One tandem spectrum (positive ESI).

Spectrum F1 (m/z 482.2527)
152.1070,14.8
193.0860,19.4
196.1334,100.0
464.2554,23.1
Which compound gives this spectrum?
Small ions: 152.1070 C9H14NO+. Formula candidates: C28H36NO6+ (score 0.46, explains 57%). Elutes at 15.8 min.

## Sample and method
Source given for the study: environmental samples
MS platform: Q Exactive
Preparation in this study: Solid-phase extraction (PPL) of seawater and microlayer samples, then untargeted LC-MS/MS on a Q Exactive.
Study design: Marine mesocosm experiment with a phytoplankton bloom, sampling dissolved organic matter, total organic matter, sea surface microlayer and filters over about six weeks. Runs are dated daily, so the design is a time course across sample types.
Extract: solid-phase extraction (PPL)
Material: total organic matter
Setting: seaspray mesocosm
Title: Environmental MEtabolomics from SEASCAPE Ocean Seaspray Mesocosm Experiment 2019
